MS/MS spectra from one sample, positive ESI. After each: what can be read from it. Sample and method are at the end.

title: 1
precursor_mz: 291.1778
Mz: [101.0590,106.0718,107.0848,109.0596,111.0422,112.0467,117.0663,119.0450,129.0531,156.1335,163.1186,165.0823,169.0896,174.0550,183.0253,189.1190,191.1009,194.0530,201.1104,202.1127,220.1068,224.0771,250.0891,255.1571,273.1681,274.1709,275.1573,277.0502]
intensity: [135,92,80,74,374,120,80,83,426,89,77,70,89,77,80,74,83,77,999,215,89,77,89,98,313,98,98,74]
annotation: ["C5H9O2+",null,"C8H11+",null,"C6H7O2+",null,null,null,"C6H9O3+",null,null,null,null,null,null,null,null,null,"C10H17O4+ loss of C4H10O2",null,null,null,null,"C14H23O4+ loss of 2 H2O","C14H25O5+ loss of H2O",null,null,null]
Assignment: Ion formula probably C14H27O6+. This ion alone may not settle the call. (p = 0.59). Retention 205 s.

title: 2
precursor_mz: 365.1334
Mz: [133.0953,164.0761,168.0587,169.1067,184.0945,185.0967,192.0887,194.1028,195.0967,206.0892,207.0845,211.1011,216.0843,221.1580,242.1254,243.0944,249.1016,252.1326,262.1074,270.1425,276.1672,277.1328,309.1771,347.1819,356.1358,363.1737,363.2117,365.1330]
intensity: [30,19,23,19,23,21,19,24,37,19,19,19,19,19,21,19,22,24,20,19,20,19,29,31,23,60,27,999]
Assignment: Ion formula probably C20H22NaO5+. This ion alone may not settle the call. Retention 212 s.

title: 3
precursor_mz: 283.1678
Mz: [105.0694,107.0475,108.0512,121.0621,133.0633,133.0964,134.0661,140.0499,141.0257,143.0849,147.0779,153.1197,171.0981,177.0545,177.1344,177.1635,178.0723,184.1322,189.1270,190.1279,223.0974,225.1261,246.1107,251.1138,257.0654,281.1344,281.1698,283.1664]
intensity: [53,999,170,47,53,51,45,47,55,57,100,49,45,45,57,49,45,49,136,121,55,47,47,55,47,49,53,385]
annotation: ["C8H9+","C7H7O+",null,null,"C9H9O+",null,null,null,null,"C11H11+","C10H11O+",null,null,null,null,null,null,null,"C13H17O+ loss of C6H6O",null,null,"C16H17O+ loss of C3H6O",null,null,null,null,null,"precursor"]
Assignment: Composition C19H23O2+; not identified further. A better scan would help confirm this. (p = 0.92). Retention 213 s.

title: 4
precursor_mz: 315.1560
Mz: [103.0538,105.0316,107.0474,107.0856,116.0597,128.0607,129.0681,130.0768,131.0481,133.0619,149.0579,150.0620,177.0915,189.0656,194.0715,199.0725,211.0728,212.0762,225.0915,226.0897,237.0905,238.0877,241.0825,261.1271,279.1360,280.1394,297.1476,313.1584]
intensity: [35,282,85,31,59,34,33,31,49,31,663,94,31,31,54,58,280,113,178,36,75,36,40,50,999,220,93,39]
annotation: [null,"C7H5O+","C7H7O+",null,null,null,null,null,"C9H7O+",null,"C9H9O2+",null,null,null,null,"C13H11O2+","C14H11O2+",null,"C15H13O2+ loss of C4H10O2",null,"C16H13O2+ loss of C3H10O2",null,null,"C19H17O+ loss of 3 H2O","C19H19O2+ loss of 2 H2O",null,"C19H21O3+ loss of H2O",null]
Assignment: Likely formula C19H22O4 ([M+H]+, ion C19H23O4+). (p = 0.83). Retention 203 s.

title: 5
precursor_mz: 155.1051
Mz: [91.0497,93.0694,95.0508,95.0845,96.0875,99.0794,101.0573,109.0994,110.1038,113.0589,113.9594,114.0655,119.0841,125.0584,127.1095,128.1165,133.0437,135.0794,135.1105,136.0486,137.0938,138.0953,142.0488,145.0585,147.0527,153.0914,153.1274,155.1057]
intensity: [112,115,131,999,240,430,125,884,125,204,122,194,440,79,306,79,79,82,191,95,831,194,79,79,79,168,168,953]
annotation: [null,"C7H9+ loss of C2H6O2",null,"C7H11+ loss of C2H4O2",null,"C6H11O+ loss of C3H4O","C5H9O2+ loss of C4H6","C8H13+ loss of CH2O2",null,"C6H9O2+ loss of C3H6",null,null,"C9H11+ loss of 2 H2O","C7H9O2+ loss of C2H6","C8H15O+ loss of CO",null,null,null,null,null,"C9H13O+ loss of H2O",null,null,null,null,null,null,"precursor"]
Assignment: Ion formula probably C9H15O2+. A better scan would help confirm this. (p = 0.83). Retention 211 s.
Chance of each structure for C9H14O2 [M+H]+: Octahydrocoumarin, trans-(-)-, O=C1CCC2CCCCC2O1 0.18; 6-methylidene-3-propan-2-yloxan-2-one, C=C1CCC(C(C)C)C(=O)O1 0.05; Boschnialactone, CC1CCC2CC(=O)OCC12 0.05; 5-[(Z)-pent-2-enyl]oxolan-2-one, CCC=CCC1CCC(=O)O1 0.03; other 0.69

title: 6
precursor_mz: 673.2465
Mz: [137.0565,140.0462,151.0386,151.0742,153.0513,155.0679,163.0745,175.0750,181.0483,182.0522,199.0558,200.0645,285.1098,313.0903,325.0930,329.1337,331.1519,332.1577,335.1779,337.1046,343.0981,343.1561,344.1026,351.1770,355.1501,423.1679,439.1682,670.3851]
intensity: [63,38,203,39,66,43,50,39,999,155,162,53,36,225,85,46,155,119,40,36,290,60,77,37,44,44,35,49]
annotation: [null,null,"C8H7O3+",null,null,"C8H11O3+","C10H11O2+",null,"C9H9O4+",null,null,null,null,"C14H17O8+","C15H17O8+",null,"C19H23O5+",null,"C26H23+",null,null,null,null,null,null,"C14H31O14+",null,null]
Assignment: Likely formula C34H40O14 ([M+H]+, ion C34H41O14+). (p = 0.88). Retention 207 s.

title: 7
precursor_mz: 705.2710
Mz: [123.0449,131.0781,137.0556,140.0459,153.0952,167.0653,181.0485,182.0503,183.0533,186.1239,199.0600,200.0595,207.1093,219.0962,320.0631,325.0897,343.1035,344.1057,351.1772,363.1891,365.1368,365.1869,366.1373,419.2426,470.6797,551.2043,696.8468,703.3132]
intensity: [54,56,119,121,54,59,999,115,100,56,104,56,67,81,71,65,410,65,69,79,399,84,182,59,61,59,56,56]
annotation: ["C7H7O2+",null,null,null,null,null,"C9H9O4+",null,null,null,"C9H11O5+",null,null,null,null,"C15H17O8+","C15H19O9+",null,"C19H27O6+","C24H27O3+","C22H21O5+","C27H25O+",null,"C24H35O6+",null,"C27H35O12+",null,null]
Assignment: Likely formula C35H44O15 ([M+H]+, ion C35H45O15+). Class: Lignan glycosides. A better scan would help confirm this. (p = 0.86). Retention 206 s.
Chance of each structure for C35H44O15 [M+H]+: COc1cc(CC(CO)C(CO)Cc2ccc(OC3OC(COC(=O)c4cc(OC)c(O)c(OC)c4)C(O)C(O)C3O)c(OC)c2)ccc1O (in silico) 0.13; other 0.87

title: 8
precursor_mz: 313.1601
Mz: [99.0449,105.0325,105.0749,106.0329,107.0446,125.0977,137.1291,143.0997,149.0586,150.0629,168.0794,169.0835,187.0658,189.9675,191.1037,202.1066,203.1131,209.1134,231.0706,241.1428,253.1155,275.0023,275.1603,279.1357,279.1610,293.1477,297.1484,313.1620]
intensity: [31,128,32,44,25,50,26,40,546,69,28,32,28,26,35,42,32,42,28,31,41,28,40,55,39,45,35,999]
annotation: ["C5H7O2+","C7H5O+",null,null,"C5H8NaO+",null,null,null,"C9H9O2+",null,null,null,null,null,null,null,null,"C10H18NaO3+",null,"C13H21O4+ loss of CH5NaO2",null,null,null,null,null,null,null,"precursor"]
Assignment: Likely formula C14H26O6 ([M+Na]+, ion C14H26NaO6+). This ion alone may not settle the call. (p = 0.83). Retention 204 s.

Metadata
Species: Homo sapiens
Acquired on: maXis
Sample: material: skin swab
Study: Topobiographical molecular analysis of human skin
